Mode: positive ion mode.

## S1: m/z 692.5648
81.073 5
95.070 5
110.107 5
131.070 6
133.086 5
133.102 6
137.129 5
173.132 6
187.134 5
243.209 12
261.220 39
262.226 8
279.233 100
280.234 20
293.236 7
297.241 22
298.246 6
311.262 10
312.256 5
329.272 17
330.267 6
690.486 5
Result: By mass alone: 173.132 C13H17+, 133.086 C6H13O3+. No formula scored well. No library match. RT = 7.5 min

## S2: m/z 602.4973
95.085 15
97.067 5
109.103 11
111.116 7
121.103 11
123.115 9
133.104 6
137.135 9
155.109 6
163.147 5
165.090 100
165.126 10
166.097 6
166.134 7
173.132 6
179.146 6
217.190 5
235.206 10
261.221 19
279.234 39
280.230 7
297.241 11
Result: Best ion formula, uncertain: C34H68NO7+. Estimated probability 0.56. RT = 7.6 min.
Peak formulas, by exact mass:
  95.085 = C7H11+
  111.116 = C8H15+
  163.147 = C12H19+
  165.090 = C10H13O2+
  165.126 = C11H17O+
  173.132 = C13H17+
  235.206 = C16H27O+
  261.221 = C18H29O+
  297.241 = C18H33O3+

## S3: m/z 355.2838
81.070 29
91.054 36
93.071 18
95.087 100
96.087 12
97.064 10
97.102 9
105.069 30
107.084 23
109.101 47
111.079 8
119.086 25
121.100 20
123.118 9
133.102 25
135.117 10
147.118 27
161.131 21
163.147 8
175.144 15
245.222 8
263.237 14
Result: The ion is C21H39O4+. Class: Fatty Acyls. Estimated probability 1.00. RT = 7.7 min.
Peak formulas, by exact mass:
  81.070 = C6H9+
  91.054 = C7H7+
  93.071 = C7H9+
  97.064 = C6H9O+
  97.102 = C7H13+
  109.101 = C8H13+
  119.086 = C9H11+
  121.100 = C9H13+
  133.102 = C10H13+
  135.117 = C10H15+
  147.118 = C11H15+
  161.131 = C12H17+
  263.237 = C18H31O+ (loss of C3H8O3)

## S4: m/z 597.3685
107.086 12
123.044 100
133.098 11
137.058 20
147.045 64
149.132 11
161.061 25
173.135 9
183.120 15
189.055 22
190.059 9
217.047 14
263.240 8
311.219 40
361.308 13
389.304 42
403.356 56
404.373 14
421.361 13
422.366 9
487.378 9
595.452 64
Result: By mass alone: 149.132 C11H17+, 123.044 C7H7O2+, 107.086 C8H11+. No formula scored well. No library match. RT = 7.7 min

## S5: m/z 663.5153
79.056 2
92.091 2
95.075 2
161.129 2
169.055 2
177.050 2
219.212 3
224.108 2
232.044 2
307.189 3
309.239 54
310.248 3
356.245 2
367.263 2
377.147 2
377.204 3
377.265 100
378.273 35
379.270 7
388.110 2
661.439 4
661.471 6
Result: Best ion formula, uncertain: C38H72NaO7+. Estimated probability 0.51. RT = 7.8 min.
Peak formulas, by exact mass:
  309.239 = C17H34NaO3+
  377.265 = C21H38NaO4+

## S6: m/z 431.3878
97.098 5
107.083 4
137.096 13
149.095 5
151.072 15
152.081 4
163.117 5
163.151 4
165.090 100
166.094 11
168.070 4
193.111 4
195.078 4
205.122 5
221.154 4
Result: Best ion formula, uncertain: C29H51O2+. The call may need more than this one scan. Estimated probability 0.54. RT = 7.9 min.
Peak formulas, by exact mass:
  137.096 = C9H13O+
  165.090 = C10H13O2+
  205.122 = C13H17O2+
  221.154 = C14H21O2+

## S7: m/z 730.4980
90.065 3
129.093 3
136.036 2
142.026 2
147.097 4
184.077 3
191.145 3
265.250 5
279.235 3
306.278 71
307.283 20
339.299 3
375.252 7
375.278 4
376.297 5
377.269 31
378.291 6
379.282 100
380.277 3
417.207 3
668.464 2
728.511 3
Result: Best ion formula, uncertain: C39H73NO9P+. This scan alone may not settle the call. Estimated probability 0.79. RT = 8.3 min.
Possible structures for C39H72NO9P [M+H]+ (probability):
  CCCCCC=CCC=CCCCCCCCC(=O)NCCOP(=O)(O)OCC(COC(=O)CCCCCCC)OC(=O)CCCCCCC, p=10%
  CCCCCC=CCC=CCCCCCCCC(=O)NCCOP(=O)(O)OCC(COC(=O)CCCCC)OC(=O)CCCCCCCCC, p=10%
  CCCCCC=CCC=CCCCCCCCC(=O)NCCOP(=O)(O)OCC(COC(=O)CCCCCCCCC)OC(=O)CCCCC, p=10%
  CCCCCC=CCC=CCCCCCCCC(=O)NCCOP(=O)(O)OCC(COC(=O)CCCCCCCCCCC)OC(=O)CCC, p=4%
  CCCCCC=CCC=CCCCCCCCC(=O)NCCOP(=O)(O)OCC(COC(C)=O)OC(=O)CCCCCCCCCCCCC, p=4%
  other, p=62%
Peak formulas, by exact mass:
  306.278 = C20H36NO+
  375.252 = C23H35O4+
  376.297 = C20H43NO3P+
  377.269 = C23H37O4+
  379.282 = C23H39O4+

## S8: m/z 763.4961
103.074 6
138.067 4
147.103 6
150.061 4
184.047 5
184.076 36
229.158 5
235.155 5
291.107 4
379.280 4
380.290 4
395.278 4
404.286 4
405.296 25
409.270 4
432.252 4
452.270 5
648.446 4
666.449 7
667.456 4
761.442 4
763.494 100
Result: Best ion formula, uncertain: C40H73N2NaO8P+. Another ion of the same compound would help confirm this. Estimated probability 0.62. RT = 8.3 min.
Peak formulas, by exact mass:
  147.103 = C10H13N+•
  184.047 = C7H8N2O4+•
  184.076 = C12H10NO+
  229.158 = C16H21O+
  235.155 = C11H23O5+
  432.252 = C21H39NO6P+
  452.270 = C25H41O5P+•
  763.494 = precursor

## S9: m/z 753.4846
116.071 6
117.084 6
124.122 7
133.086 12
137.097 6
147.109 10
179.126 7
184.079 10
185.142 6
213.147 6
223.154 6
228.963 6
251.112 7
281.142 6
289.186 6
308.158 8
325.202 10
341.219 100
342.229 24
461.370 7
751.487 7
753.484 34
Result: By mass alone: 137.097 C9H13O+, 133.086 C6H13O3+, 116.071 C5H10NO2+. No formula scored well. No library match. RT = 8.7 min

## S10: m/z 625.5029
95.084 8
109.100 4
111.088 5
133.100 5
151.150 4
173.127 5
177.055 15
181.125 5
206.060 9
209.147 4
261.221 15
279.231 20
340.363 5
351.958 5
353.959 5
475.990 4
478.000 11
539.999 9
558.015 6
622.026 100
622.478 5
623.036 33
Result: Best ion formula, uncertain: C37H69O7+. Much of the strong signal is not assigned to this ion. RT = 8.7 min

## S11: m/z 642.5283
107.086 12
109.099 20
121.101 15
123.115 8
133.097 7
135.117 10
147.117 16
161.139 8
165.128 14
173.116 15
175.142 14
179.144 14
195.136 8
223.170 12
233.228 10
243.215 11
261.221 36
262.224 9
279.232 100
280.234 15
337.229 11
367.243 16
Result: C37H72NO7+; most likely C37H68O7 as [M+NH4]+. No structure assigned. This scan alone may not settle the call. Estimated probability 0.72. RT = 8.7 min.
Possible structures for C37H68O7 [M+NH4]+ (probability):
  Squamoxinone, CCCCCCCCCCCCC(O)C1CCC(C(O)CCCCCC(O)CCCCCCC2CC(CC(C)=O)C(=O)O2)O1, p=4%
  Annomontacin, CCCCCCCCCCCCC(O)C1CCC(C(O)CCCCCCC(O)CCCCCC(O)CC2=CC(C)OC2=O)O1, p=4%
  Rollinecin a, CCCCCCCCCCCCC(O)C1CCC(C(O)CCC(O)CCCCCCCCCC(O)CC2=CC(C)OC2=O)O1, p=3%
  other, p=89%
Peak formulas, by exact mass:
  107.086 = C8H11+
  121.101 = C9H13+
  135.117 = C10H15+
  147.117 = C11H15+
  261.221 = C18H29O+
  279.232 = C18H31O2+

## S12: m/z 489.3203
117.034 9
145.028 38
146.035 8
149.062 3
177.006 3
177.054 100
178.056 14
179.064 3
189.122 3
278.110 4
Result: Best ion formula, uncertain: C29H45O6+. Estimated probability 0.72. RT = 8.9 min.
Peak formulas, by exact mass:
  117.034 = C8H5O+
  145.028 = C9H5O2+
  177.054 = C10H9O3+

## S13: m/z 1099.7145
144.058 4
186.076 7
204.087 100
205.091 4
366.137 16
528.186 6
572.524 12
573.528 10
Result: Best ion formula, uncertain: C54H103N2O20+. Estimated probability 0.61. RT = 9.1 min.
Peak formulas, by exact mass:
  186.076 = C8H12NO4+
  204.087 = C8H14NO5+
  366.137 = C14H24NO10+

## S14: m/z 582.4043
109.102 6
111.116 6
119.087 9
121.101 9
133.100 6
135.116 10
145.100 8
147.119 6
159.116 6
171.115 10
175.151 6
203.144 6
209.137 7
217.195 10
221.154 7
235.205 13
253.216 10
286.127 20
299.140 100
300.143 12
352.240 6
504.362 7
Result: By mass alone: 159.116 C12H15+, 135.116 C10H15+, 121.101 C9H13+, 111.116 C8H15+. No formula scored well. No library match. RT = 9.3 min

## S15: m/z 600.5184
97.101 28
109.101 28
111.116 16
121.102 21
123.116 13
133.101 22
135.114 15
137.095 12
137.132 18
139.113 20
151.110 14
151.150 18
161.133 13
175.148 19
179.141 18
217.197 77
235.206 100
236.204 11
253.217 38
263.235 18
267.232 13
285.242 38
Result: C35H70NO6+; most likely C35H66O6 as [M+NH4]+. No structure assigned. This scan alone may not settle the call. Estimated probability 0.78. RT = 9.4 min.
Peak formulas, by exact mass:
  97.101 = C7H13+
  109.101 = C8H13+
  111.116 = C8H15+
  123.116 = C9H15+
  133.101 = C10H13+
  137.095 = C9H13O+
  137.132 = C10H17+
  175.148 = C13H19+
  235.206 = C16H27O+
  263.235 = C18H31O+
  267.232 = C17H31O2+
  285.242 = C17H33O3+

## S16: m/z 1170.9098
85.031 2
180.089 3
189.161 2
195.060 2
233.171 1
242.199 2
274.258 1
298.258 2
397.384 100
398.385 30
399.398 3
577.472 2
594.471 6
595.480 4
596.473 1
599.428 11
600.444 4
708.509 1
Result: Best ion formula, uncertain: C70H124NO12+. Another ion of the same compound would help confirm this. Estimated probability 0.74. RT = 9.5 min.
Peak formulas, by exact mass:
  397.384 = C29H49+

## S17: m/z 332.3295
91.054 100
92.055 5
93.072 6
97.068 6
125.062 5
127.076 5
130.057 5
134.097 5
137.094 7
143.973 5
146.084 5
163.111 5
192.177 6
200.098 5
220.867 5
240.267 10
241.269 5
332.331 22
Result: [M]+ of C23H42N; a weak lead is Benzyl-dimethyl-tetradecylammonium, CCCCCCCCCCCCCC[N+](C)(C)Cc1ccccc1 or something close to it. Class: Benzene and substituted derivatives. Estimated probability 0.58. RT = 9.6 min.
Possible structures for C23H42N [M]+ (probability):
  Benzyl-dimethyl-tetradecylammonium, CCCCCCCCCCCCCC[N+](C)(C)Cc1ccccc1, p=34%
  other, p=66%
Peak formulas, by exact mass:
  91.054 = C7H7+
  134.097 = C9H12N+
  240.267 = C16H34N+ (loss of C7H8)
  332.331 = precursor

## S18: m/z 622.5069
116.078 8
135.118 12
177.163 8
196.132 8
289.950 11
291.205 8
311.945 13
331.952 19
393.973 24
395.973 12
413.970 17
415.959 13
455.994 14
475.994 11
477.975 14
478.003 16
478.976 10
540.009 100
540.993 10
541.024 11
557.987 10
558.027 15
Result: No formula scored well. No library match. RT = 9.6 min

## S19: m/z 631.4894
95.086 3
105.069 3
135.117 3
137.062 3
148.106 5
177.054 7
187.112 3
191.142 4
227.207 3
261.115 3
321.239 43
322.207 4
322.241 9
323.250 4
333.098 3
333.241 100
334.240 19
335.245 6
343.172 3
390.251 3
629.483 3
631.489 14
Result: C37H68NaO6+; most likely C37H68O6 as [M+Na]+. No structure assigned. Class: Fatty Acyls. Estimated probability 0.87. RT = 9.7 min.
Possible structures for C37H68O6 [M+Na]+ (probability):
  CCCCCCC(O)CC=CCCCCCCCC(=O)OCOC(=O)CCCCCCCC=CCC(O)CCCCCC, p=35%
  CCCCCC=CCC(O)CCCCCCCCC(=O)OCOC(=O)CCCCCCCCC(O)CC=CCCCCC, p=6%
  other, p=59%
Peak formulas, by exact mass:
  177.054 = C10H9O3+
  321.239 = C18H34NaO3+

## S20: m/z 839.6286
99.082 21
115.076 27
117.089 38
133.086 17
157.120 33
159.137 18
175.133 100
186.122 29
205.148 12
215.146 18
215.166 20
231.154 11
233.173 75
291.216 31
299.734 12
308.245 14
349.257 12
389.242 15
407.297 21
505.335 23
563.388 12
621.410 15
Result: By mass alone: 133.086 C6H13O3+. No formula scored well. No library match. RT = 10.0 min

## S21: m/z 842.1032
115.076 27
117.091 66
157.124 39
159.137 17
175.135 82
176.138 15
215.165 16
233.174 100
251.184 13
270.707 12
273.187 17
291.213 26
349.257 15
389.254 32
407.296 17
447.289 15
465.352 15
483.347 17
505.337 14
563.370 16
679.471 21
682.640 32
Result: By mass alone: 115.076 C6H11O2+. No formula scored well. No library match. RT = 10.0 min

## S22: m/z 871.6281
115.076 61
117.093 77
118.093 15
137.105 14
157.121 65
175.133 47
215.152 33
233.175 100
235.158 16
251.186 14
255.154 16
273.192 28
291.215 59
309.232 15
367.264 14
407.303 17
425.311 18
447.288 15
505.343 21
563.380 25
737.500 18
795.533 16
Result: By mass alone: 115.076 C6H11O2+. No formula scored well. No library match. RT = 10.2 min

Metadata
Organism or sample type: Mus musculus
Mass spectrometer: maXis
Treatment: gavage of Glycocholic acid
Method: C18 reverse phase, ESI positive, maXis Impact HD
Material: feces
Background: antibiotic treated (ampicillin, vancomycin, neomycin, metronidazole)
Extract: methanol-water (7:3)
Health: healthy
Data set: Antibiotic Mice All Tissue
Accession: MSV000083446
